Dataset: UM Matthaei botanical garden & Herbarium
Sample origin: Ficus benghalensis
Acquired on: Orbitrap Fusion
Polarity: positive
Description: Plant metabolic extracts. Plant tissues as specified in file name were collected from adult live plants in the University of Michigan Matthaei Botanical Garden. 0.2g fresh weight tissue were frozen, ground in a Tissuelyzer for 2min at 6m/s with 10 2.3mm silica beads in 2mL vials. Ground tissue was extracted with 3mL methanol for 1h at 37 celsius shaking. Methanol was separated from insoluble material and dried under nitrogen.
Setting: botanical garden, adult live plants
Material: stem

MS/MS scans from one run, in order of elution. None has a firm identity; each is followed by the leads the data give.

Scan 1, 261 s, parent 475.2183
267.1075:100[C10H19O8+] 475.2171:95[precursor] 285.1178:19[C10H21O9+ loss of C12H14O2] 249.0985:9 336.8090:9 445.2104:8 207.0865:6[C8H15O6+] 465.8936:5 259.8729:5 373.8566:5 164.8800:4 139.9341:4 53.9580:3
C22H35O11+; most likely C22H34O11 as [M+H]+. No structure assigned. This scan alone may not settle the call. (p = 0.80)

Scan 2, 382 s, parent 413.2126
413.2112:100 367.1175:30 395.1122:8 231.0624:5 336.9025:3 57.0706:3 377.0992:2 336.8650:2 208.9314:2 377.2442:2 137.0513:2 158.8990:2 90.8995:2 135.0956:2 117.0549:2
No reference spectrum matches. No formula scored well. Small ions: 117.0549 C5H9O3+, 57.0706 C4H9+.

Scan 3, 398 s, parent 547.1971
147.0440:100[C9H7O2+] 383.1485:57[C22H23O6+ loss of C9H8O3] 351.1217:13[C21H19O5+ loss of C10H12O4] 167.0705:10[C9H11O3+] 368.1254:9 229.0856:8[C14H13O3+] 323.1271:7[C20H19O4+] 231.1022:6[C14H15O3+] 291.1019:6[C19H15O3+] 107.0493:5[C7H7O+] 319.0972:3 119.0494:3 263.1070:3 336.0994:2
C31H31O9+; most likely C31H30O9 as [M+H]+. No structure assigned. (p = 0.73)

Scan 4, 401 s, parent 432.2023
369.1324:100[C21H21O6+ loss of C2H9NO] 297.0751:43 351.1223:34[C21H19O5+ loss of C2H11NO2] 336.8697:6 285.0749:4 82.8792:3 254.0624:3 222.2106:3 63.0960:3 51.0056:2
Best ion formula, uncertain: C23H30NO7+. (p = 0.76)

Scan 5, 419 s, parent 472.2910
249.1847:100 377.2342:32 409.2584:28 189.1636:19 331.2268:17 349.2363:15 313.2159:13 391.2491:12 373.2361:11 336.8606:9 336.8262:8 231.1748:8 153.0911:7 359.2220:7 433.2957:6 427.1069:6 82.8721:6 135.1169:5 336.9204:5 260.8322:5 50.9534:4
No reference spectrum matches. Tentative formulas, best first: C24H42NO8+ (score 0.67, explains 75%). The first would be C24H38O8 as [M+NH4]+. Assuming C24H42NO8+: main product ions: 409.2584 C23H37O6+, 391.2491 C23H35O5+, 377.2342 C22H33O5+, 373.2361 C23H33O4+, 359.2220 C22H31O4+, 349.2363 C21H33O4+, 331.2268 C21H31O3+, 313.2159 C21H29O2+, 249.1847 C16H25O2+, 231.1748 C16H23O+, 189.1636 C14H21+, 153.0911 C9H13O2+, 135.1169 C10H15+.

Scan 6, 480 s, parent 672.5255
89.0602:100[C4H9O2+] 133.0859:67[C6H13O3+] 71.0862:24[C5H11+] 177.1120:22[C8H17O4+] 57.0707:20[C4H9+] 85.1016:17[C6H13+] 285.2786:9[C18H37O2+] 117.0911:8[C6H13O2+] 87.0444:7[C4H7O2+] 73.0654:6[C4H9O+] 83.0860:5[C6H11+] 655.4973:5[C34H71O11+ loss of NH3] 329.3047:5[C20H41O3+] 241.2522:5[C16H33O+] 459.2812:4 131.0701:3 99.1172:3 175.0965:3 127.1488:3 217.0345:3 111.1170:3 97.8897:3
Tentatively CCCCCCCCCCCCCCOCCOCCOCCOCCOCCOCCOCCOCCOCCOCCO or a related isomer (C34H70O11, [M+NH4]+). Likely class: Organooxygen compounds. (p = 0.59).
Structure candidates for C34H70O11 [M+NH4]+, most likely first: CCCCCCCCCCCCCCOCCOCCOCCOCCOCCOCCOCCOCCOCCOCCO (0.59) | not listed (0.41)
